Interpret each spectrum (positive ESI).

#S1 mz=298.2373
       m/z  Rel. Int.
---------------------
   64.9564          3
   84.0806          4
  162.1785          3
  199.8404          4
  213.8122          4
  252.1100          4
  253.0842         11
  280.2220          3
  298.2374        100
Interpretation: Ion C17H32NO3+, likely [M+H]+ of C17H31NO3; structure open. Retention 176 s.

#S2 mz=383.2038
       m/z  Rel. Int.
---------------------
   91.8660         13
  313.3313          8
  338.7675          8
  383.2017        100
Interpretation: Best ion formula, uncertain: C18H32NaO7+. This scan alone may not settle the call. Retention 188 s.

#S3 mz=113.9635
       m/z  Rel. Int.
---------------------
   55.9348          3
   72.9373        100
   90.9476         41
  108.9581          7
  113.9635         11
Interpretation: Reads as iron adduct ion (FeC2H4NO+). Estimated probability 0.97. Retention 177 s.

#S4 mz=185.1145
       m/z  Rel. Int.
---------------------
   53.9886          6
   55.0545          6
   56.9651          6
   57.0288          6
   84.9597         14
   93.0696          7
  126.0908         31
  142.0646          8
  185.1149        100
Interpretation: Best ion formula, uncertain: C8H18NaO3+. This ion alone may not settle the call. Retention 175 s.

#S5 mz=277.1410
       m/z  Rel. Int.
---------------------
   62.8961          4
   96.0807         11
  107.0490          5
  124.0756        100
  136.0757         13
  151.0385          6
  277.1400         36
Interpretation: Low-mass fragments fit 151.0385 C8H7O3+, 124.0756 C7H10NO+, 107.0490 C7H7O+, 96.0807 C6H10N+. Retention 192 s.

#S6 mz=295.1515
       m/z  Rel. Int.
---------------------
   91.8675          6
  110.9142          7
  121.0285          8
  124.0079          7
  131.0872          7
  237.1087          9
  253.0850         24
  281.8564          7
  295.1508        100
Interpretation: Best ion formula, uncertain: C14H24NaO5+. This scan alone may not settle the call. Retention 178 s.

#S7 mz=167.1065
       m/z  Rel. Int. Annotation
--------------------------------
   55.0184         20   C3H3O+
   56.9652          5
   69.0701          5 C5H9+ (loss of C5H6O2)
   79.0542         14 C6H7+ (loss of C4H8O2)
   81.0699          5 C6H9+ (loss of C4H6O2)
   83.0492          6 C5H7O+ (loss of C5H8O)
   84.9597        100
   91.0541          5 C7H7+ (loss of C3H8O2)
   93.0698         13 C7H9+ (loss of C3H6O2)
   95.0854          9 C7H11+ (loss of C3H4O2)
   97.0646         12 C6H9O+ (loss of C4H6O)
  102.9702         20
  105.0700          7 C8H9+ (loss of C2H6O2)
  107.0489          8 C7H7O+ (loss of C3H8O)
  107.0856         20 C8H11+ (loss of C2H4O2)
  120.9808          5
  121.0647          5 C8H9O+ (loss of C2H6O)
  121.1011         26 C9H13+ (loss of CH2O2)
  131.0856          5 C10H11+ (loss of 2 H2O)
  139.1113         20 C9H15O+ (loss of CO)
  149.0955          8 C10H13O+ (loss of H2O)
  167.1062         15 C10H15O2+ (precursor)
Interpretation: Ion formula C10H15O2+; adduct and structure open. Estimated probability 0.97. Retention 182 s.
Ranked candidates for C10H14O2 [M+H]+: Camphorquinone, CC12CCC(C(=O)C1=O)C2(C)C: 38%; not listed: 62%

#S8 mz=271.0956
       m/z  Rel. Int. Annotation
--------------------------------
   56.0653          5
   62.0664          5
   71.9766          6
  107.0491          8   C7H7O+
  119.0492          9   C8H7O+
  121.0642          7   C8H9O+
  131.0491         11   C9H7O+
  179.0855          9 C14H11+ (loss of C2H4O4)
  197.0956         17 C14H13O+ (loss of C2H2O3)
  207.0798         19 C15H11O+ (loss of CH2O2 + H2O)
  210.0672         16 C14H10O2+•
  210.1023          7
  225.0907        100 C15H13O2+ (loss of CH2O2)
  226.0955          6
  257.7981          7
  271.0955         30 C16H15O4+ (precursor)
Interpretation: Ion C16H15O4+, likely [M+H]+ of C16H14O4; structure open. Estimated probability 0.88. Retention 183 s.
Ranked candidates for C16H14O4 [M+H]+: 2-(6-hydroxy-9H-xanthen-3-yl)propanoic acid, CC(C(=O)O)c1ccc2c(c1)Oc1cc(O)ccc1C2: 15%; O=C(O)Cc1cc(O)cc(C=Cc2ccc(O)cc2)c1: 8%; 2-[3-(3-hydroxybenzoyl)phenyl]propanoic acid, CC(C(=O)O)c1cccc(C(=O)c2cccc(O)c2)c1: 3%; not listed: 74%

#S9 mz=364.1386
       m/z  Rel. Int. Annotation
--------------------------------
  107.0491          6   C7H7O+
  107.1137          4
  110.9374          5
  221.0954          8 C16H13O+
  225.0906         16 C15H13O2+
  249.0912         10 C17H13O2+
  267.0717          7
  267.1011        100 C17H15O3+ (loss of CH7NO4)
  268.1052          9
  283.0948          5
  285.1119         15 C17H17O4+ (loss of CH5NO3)
  317.0720          5
  329.1016          6 C18H17O6+ (loss of H2O + NH3)
Interpretation: Ion C18H22NO7+, likely [M+NH4]+ of C18H18O7; structure open. This scan alone may not settle the call. Estimated probability 0.88. Retention 181 s.
Ranked candidates for C18H18O7 [M+NH4]+: Inumakilactone B, C=CC1OC(=O)C=C2C3(C)C4OC4C(O)C4(C)C(=O)OC(C43)C3OC213: 10%; Icacenone, O=C1CC2C(CC3OC(=O)C4C3C23COC4(O)C(O)C3)c2occc21: 3%; O=C(O)CCCC1=C(CCCC(=O)O)C(=O)c2c(O)cccc2C1=O: 3%; not listed: 84%

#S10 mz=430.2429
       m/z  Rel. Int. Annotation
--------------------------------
   81.0700         12    C6H9+
   84.0807          5 C5H10N+ tetrahydropyridinium (piperidine type)
   99.0437          7  C5H7O2+
  102.0910         11 C5H12NO+
  115.0389         17  C5H7O3+
  123.1168         29   C9H15+
  124.1204          3
  159.0651         32 C7H11O4+
  176.0911          5 C7H14NO4+
  216.1230        100 C10H18NO4+
  217.1263          3
  242.1387          3
  312.6897          2
  316.7868          3
  349.1993          4
  430.2417         22 C21H36NO8+ (precursor)
Interpretation: Likely COC(=O)CCC(=O)OCCN1C(C)(C)CC(OC(=O)CCC(=O)OC)CC1(C)C (C21H35NO8, [M+H]+). Class: Carboxylic acids and derivatives. Estimated probability 0.78. Retention 185 s.
Ranked candidates for C21H35NO8 [M+H]+: COC(=O)CCC(=O)OCCN1C(C)(C)CC(OC(=O)CCC(=O)OC)CC1(C)C: 78%; not listed: 22%

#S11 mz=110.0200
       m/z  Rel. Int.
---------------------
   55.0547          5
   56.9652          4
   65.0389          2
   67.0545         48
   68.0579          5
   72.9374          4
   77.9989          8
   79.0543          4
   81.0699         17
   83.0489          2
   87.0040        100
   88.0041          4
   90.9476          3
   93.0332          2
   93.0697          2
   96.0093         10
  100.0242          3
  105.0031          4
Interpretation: Reads as magnesium adduct ion (MgC2H4N3O+). This scan alone may not settle the call. Estimated probability 0.90. Retention 172 s.

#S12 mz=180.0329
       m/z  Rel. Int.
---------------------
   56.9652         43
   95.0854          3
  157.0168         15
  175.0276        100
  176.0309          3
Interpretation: Reads as calcium adduct ion (CaC7H10NO2+). Estimated probability 0.60. Retention 193 s.

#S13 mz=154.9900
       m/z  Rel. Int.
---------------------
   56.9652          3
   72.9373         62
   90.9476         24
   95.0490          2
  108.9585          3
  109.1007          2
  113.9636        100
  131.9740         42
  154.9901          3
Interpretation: Reads as inorganic or metal-containing ion. Estimated probability 0.80. Retention 178 s.

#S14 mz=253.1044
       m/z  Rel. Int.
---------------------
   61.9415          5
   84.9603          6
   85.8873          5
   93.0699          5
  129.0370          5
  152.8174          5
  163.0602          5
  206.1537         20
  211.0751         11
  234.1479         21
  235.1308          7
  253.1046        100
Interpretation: Low-mass fragments fit 163.0602 C6H11O5+, 93.0699 C7H9+. Often a marker: 163.0602 (hexose oxonium); isomers are possible. Retention 182 s.

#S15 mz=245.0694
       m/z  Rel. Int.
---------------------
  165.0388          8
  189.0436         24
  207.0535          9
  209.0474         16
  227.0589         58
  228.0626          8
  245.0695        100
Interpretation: Reads as metal adduct ion. Estimated probability 0.92. Retention 189 s.

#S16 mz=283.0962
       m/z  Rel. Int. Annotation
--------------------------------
   55.0419          3
  107.0491         50   C7H7O+
  119.0487          9   C8H7O+
  121.0284          6  C7H5O2+
  145.0644         21  C10H9O+
  163.9726          5
  173.0585          9
  179.0853          6  C14H11+
  193.1014          4 C15H13+ (loss of C2H2O4)
  197.0963          5 C14H13O+ (loss of C3H2O3)
  207.0803         15 C15H11O+ (loss of C2H4O3)
  210.0668         10
  221.0949         21 C16H13O+ (loss of CH2O3)
  225.0906         82 C15H13O2+ (loss of C2H2O2)
  239.1070         12 C16H15O2+ (loss of CO2)
  249.0903         37
  267.1012        100
  268.1053         12
Interpretation: Ion formula C17H15O4+; adduct and structure open. Estimated probability 0.99. Retention 179 s.

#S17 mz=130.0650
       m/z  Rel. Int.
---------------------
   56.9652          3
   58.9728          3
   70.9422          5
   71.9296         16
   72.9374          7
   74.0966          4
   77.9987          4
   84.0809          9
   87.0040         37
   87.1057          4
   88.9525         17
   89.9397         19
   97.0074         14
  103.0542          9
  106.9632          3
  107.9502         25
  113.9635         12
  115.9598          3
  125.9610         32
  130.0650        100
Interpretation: Best ion formula, uncertain: C9H8N+. Some main peaks are unassigned, so the spectrum may be mixed. Retention 188 s.

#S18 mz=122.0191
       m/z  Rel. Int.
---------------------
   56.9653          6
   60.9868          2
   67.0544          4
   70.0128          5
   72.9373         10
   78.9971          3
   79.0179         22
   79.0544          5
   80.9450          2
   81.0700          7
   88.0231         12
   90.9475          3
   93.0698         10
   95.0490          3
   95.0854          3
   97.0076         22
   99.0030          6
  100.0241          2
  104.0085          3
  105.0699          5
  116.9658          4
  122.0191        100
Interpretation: Precursor loses H2O to 104.0085. Retention 171 s.

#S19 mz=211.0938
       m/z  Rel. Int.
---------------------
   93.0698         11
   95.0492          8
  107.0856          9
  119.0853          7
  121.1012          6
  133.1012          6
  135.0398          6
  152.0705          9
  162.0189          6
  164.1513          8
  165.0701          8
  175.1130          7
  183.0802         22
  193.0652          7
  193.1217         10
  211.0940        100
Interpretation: Best ion formula, uncertain: C9H16NaO4+. This scan alone may not settle the call. Retention 189 s.

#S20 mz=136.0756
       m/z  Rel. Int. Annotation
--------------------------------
   55.9348          6
   56.9653          5
   67.0545         13 C5H7+ (loss of C3H3NO)
   79.0541          9 C6H7+ (loss of C2H3NO)
   81.0699          8 C6H9+ (loss of C2HNO)
   90.9475          4
   91.0541         15 C7H7+ (loss of CH3NO)
   93.0700         23 C7H9+ (loss of HNCO)
   95.0490          9 C6H7O+ (loss of C2H3N)
   95.0851          6
   98.0181          3
  105.0697          4
  107.0856         25
  108.0807          8 C7H10N+ (loss of CO)
  108.0886          3
  109.0647          6 C7H9O+ (loss of HCN)
  109.1012          7
  119.0853         10
  126.0550          7
  136.0755        100 C8H10NO+ (precursor)
Interpretation: Ion formula C8H10NO+; adduct and structure open. Estimated probability 1.00. Retention 170 s.

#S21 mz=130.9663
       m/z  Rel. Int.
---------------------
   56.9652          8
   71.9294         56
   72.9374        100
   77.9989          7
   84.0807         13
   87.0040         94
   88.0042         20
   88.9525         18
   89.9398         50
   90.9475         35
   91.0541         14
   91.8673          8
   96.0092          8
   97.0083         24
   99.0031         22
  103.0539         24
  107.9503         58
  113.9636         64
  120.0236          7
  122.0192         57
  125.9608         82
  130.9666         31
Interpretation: Reads as iron adduct ion (FeC2H5NO2+). Estimated probability 0.97. Retention 184 s.

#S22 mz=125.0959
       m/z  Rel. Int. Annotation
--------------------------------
   55.0183         14 C3H3O+ (loss of C5H10)
   55.0547         86 C4H7+ (loss of C4H6O)
   56.0581          2
   56.9652          8
   57.0339          3
   67.0545         16 C5H7+ (loss of C3H6O)
   69.0337          6 C4H5O+ (loss of C4H8)
   69.0701         24 C5H9+ (loss of C3H4O)
   79.0543         27 C6H7+ (loss of C2H6O)
   81.0699         45 C6H9+ (loss of C2H4O)
   82.0732          2
   83.0492         11 C5H7O+ (loss of C3H6)
   83.0856         10 C6H11+ (loss of C2H2O)
   84.9597         18
   91.0541          3
   96.0807          4
   97.1011         46 C7H13+ (loss of CO)
  102.9701          3
  105.0697          3
  107.0854         21 C8H11+ (loss of H2O)
  109.0644          2
  125.0959        100 C8H13O+ (precursor)
Interpretation: Ion C8H13O+, likely [M+H]+ of C8H12O; structure open. Estimated probability 0.79. Retention 192 s.

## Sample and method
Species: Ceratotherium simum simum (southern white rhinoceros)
Instrument: Q Exactive
Latitude and longitude as deposited: 32.88 N, 117.23 W
Health: healthy
Sex: female
Material: feces
Method: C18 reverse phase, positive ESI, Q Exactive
Extract: methanol-water (1:1)
Setting: zoo
Title: SD Zoo - Rhino fecal samples 2019
MassIVE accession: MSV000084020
